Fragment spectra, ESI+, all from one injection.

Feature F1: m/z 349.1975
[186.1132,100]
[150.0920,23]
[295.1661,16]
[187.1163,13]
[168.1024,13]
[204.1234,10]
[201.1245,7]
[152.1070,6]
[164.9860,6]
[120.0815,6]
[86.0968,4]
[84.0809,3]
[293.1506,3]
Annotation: Likely formula C15H28N2O7 ([M+H]+, ion C15H29N2O7+). (p = 0.85). RT 0.6 min.
Annotated peaks: 86.0968 = C5H12N+; 120.0815 = C8H10N+; 150.0920 = C9H12NO+ (loss of C6H17NO6); 152.1070 = C9H14NO+ (loss of C6H15NO6); 168.1024 = C9H14NO2+ (loss of C6H15NO5); 186.1132 = C9H16NO3+ (loss of C6H13NO4); 201.1245 = C9H17N2O3+ (loss of C6H12O4); 204.1234 = C9H18NO4+ (loss of C6H11NO3); 295.1661 = C15H23N2O4+ (loss of 3 H2O)

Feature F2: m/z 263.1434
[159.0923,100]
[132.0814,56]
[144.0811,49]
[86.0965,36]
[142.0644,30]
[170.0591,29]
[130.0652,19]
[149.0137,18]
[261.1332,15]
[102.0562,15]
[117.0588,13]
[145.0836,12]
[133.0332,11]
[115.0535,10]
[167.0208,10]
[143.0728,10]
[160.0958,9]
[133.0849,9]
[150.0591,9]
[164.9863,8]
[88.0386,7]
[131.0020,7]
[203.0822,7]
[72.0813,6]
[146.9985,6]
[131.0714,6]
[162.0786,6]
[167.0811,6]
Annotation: Small ions: 86.0965 C5H12N+, 72.0813 C4H10N+. Often a marker: 86.0965 (leucine or isoleucine immonium); isomers are possible. Candidate ion formulas, none certain: C11H23N2O3S+, score 0.13. RT 1.1 min.

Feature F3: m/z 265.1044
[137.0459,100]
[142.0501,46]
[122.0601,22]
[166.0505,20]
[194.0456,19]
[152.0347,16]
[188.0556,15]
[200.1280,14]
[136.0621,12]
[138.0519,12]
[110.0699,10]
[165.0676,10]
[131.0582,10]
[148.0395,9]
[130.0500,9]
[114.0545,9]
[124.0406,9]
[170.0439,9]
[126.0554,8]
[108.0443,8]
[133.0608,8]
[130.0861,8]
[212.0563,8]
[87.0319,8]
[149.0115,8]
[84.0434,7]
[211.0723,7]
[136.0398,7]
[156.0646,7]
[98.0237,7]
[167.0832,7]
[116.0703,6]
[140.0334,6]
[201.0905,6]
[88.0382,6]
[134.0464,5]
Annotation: Ion formula probably C9H17N2O7+. This scan alone may not settle the call. RT 0.3 min.

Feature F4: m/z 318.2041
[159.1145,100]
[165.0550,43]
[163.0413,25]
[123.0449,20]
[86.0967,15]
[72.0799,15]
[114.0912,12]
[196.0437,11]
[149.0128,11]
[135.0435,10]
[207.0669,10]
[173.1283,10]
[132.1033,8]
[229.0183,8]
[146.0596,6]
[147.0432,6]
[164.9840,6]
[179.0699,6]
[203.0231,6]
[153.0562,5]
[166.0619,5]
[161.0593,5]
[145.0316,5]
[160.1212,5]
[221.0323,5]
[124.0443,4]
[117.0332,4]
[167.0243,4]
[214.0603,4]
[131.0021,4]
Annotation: Small ions: 114.0912 C6H12NO+, 86.0967 C5H12N+. Often a marker: 86.0967 (leucine or isoleucine immonium); isomers are possible. RT 2.2 min.

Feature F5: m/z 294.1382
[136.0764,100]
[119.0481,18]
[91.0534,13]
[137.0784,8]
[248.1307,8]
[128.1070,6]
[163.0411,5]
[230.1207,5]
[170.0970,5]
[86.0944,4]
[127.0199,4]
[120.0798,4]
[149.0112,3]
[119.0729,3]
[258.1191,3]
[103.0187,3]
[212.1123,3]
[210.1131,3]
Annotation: Small ions: 136.0764 C8H10NO+, 128.1070 C7H14NO+. Often a marker: 136.0764 (tyrosine immonium); isomers are possible. RT 1.4 min.

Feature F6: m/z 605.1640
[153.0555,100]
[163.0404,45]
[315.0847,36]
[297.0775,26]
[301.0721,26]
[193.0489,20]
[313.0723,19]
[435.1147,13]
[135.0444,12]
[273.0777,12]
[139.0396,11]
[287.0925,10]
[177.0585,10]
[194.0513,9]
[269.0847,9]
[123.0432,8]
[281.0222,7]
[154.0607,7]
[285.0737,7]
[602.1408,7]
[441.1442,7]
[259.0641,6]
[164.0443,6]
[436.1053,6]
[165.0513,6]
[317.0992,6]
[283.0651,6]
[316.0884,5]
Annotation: Small ions: 139.0396 C7H7O3+. Candidate ion formulas, none certain: C19H35N4O14P2+, score 0.36. RT 1.4 min.

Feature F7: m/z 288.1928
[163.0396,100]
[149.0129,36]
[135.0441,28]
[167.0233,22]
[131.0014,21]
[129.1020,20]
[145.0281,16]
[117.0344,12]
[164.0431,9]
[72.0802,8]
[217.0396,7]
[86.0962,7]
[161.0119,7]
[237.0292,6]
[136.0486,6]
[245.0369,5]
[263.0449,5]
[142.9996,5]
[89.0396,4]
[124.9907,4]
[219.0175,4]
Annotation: Small ions: 129.1020 C6H13N2O+, 86.0962 C5H12N+, 72.0802 C4H10N+. RT 2.1 min.

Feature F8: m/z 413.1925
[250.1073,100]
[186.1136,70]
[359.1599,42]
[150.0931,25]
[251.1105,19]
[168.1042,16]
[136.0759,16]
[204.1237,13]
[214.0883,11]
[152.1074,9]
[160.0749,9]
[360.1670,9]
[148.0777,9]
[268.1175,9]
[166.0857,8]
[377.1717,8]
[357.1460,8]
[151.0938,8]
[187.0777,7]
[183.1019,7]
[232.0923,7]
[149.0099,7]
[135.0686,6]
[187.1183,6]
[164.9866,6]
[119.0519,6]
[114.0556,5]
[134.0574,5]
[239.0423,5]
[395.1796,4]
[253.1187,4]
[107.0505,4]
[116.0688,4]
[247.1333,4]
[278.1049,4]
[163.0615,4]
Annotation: Precursor loses 3 H2O to 359.1599. Small ions: 152.1074 C9H14NO+, 136.0759 C8H10NO+, 114.0556 C5H8NO2+. Often a marker: 136.0759 (tyrosine immonium); isomers are possible. RT 0.8 min.

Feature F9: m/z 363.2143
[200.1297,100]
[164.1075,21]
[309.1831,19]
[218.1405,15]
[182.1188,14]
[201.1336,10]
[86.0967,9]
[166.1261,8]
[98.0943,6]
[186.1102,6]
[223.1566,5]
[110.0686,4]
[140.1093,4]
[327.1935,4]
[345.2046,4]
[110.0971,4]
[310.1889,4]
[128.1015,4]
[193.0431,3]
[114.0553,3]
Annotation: Ion formula probably C16H31N2O7+. This scan alone may not settle the call. RT 1.0 min.

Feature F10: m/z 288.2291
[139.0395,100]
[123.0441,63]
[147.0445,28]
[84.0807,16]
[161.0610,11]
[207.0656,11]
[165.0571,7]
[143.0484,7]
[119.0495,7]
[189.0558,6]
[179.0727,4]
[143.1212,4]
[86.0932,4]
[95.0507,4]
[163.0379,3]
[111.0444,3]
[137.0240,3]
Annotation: Small ions: 84.0807 C5H10N+. Often a marker: 84.0807 (lysine or pipecolate immonium); isomers are possible. RT 1.7 min.

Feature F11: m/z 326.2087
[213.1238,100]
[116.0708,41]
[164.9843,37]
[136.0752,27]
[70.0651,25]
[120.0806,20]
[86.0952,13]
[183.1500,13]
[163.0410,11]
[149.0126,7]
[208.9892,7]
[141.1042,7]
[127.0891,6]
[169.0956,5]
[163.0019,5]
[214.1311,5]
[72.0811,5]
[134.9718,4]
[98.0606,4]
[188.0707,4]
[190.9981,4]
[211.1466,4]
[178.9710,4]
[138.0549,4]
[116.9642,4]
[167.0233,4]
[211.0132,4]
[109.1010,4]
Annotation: [M+H]+ of C16H27N3O4; a weak lead is Ile-Pro-Pro, CCC(C)C(N)C(=O)N1CCCC1C(=O)N1CCCC1C(=O)O or something close to it. (p = 0.51). RT 0.9 min.
Annotated peaks: 70.0651 = C4H8N+; 72.0811 = C4H10N+; 98.0606 = C5H8NO+; 116.0708 = C5H10NO2+; 120.0806 = C8H10N+; 136.0752 = C8H10NO+ (loss of C8H18N2O3); 138.0549 = C7H8NO2+ (loss of C9H20N2O2); 183.1500 = C10H19N2O+ (loss of C6H9NO3); 213.1238 = C10H17N2O3+ (loss of C6H11NO)
Candidates for C16H27N3O4 [M+H]+, with the chance of each: Ile-Pro-Pro, CCC(C)C(N)C(=O)N1CCCC1C(=O)N1CCCC1C(=O)O (0.33); Leu-Pro-Pro, CC(C)CC(N)C(=O)N1CCCC1C(=O)N1CCCC1C(=O)O (0.30); other (0.37)

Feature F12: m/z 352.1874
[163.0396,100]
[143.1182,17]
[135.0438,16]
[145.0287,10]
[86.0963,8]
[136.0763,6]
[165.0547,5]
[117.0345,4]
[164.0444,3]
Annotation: Small ions: 143.1182 C7H15N2O+, 136.0763 C8H10NO+, 86.0963 C5H12N+. Candidate ion formulas, none certain: C17H26N3O5+, score 0.13. RT 2.2 min.

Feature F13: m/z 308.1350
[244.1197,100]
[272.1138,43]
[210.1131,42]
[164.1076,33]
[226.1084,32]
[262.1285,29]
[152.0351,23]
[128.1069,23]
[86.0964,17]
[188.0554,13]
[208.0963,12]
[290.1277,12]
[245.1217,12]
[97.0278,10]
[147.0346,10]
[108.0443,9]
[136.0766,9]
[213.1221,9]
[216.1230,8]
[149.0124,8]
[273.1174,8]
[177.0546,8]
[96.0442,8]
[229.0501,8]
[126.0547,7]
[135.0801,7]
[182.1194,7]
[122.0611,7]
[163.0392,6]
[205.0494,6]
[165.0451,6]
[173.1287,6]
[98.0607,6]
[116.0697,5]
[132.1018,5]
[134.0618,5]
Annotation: Likely formula C12H21NO8 ([M+H]+, ion C12H22NO8+). Likely class: Carboxylic acids and derivatives. (p = 0.96). RT 0.4 min.
Annotated peaks: 86.0964 = C5H12N+; 96.0442 = C5H6NO+; 97.0278 = C5H5O2+; 98.0607 = C5H8NO+; 108.0443 = C6H6NO+; 122.0611 = C7H8NO+ (loss of C5H14O7); 126.0547 = C6H8NO2+ (loss of C6H14O6); 128.1069 = C7H14NO+ (loss of C5H8O7); 132.1018 = C6H14NO2+ (loss of C6H8O6); 135.0801 = C9H11O+ (loss of C3H11NO7); 136.0766 = C8H10NO+ (loss of C4H12O7); 152.0351 = C7H6NO3+ (loss of C5H16O5); 163.0392 = C9H7O3+ (loss of C3H15NO5); 164.1076 = C10H14NO+ (loss of C2H8O7); 177.0546 = C10H9O3+ (loss of C2H13NO5); 188.0554 = C7H10NO5+ (loss of C5H12O3); 205.0494 = C11H9O4+ (loss of CH13NO4); 208.0963 = C11H14NO3+ (loss of CH8O5); 210.1131 = C11H16NO3+ (loss of CH6O5); 216.1230 = C10H18NO4+ (loss of C2H4O4); 226.1084 = C11H16NO4+ (loss of CH6O4); 262.1285 = C11H20NO6+ (loss of CH2O2); 272.1138 = C12H18NO6+ (loss of 2 H2O)
Candidates for C12H21NO8 [M+H]+, with the chance of each: CC(C)CC(NC(=O)C1OC(O)C(O)C(O)C1O)C(=O)O (in silico) (0.17); CC(C)CC(NC(=O)C(O)C(O)C(O)C(O)C=O)C(=O)O (in silico) (0.04); other (0.79)

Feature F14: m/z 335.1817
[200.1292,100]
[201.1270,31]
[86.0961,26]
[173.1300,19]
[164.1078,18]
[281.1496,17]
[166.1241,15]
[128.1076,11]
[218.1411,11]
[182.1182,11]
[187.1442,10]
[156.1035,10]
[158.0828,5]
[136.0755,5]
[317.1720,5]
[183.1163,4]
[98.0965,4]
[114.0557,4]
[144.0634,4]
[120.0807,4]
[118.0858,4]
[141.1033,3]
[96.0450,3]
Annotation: Precursor loses 3 H2O to 281.1496. Small ions: 128.1076 C7H14NO+, 86.0961 C5H12N+. Often a marker: 86.0961 (leucine or isoleucine immonium); isomers are possible. RT 0.5 min.

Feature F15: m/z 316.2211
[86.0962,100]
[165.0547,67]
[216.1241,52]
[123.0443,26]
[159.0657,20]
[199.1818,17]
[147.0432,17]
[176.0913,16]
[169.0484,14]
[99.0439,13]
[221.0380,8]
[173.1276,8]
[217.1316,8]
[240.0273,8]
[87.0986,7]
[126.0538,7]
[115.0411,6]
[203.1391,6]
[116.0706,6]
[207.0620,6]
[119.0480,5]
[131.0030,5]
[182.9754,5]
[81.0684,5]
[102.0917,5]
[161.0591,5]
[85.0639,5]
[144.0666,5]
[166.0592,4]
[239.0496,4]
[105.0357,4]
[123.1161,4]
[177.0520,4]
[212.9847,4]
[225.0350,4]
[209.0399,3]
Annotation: Small ions: 116.0706 C5H10NO2+, 99.0439 C5H7O2+, 86.0962 C5H12N+. Often a marker: 86.0962 (leucine or isoleucine immonium); isomers are possible. RT 1.5 min.

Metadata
Organism or sample type: Malus domestica
Acquired on: maXis
Extract: ethanol-water (9:1)
Strain: Granny
Method: maXis Impact HD, C18, positive
Material: apple cider
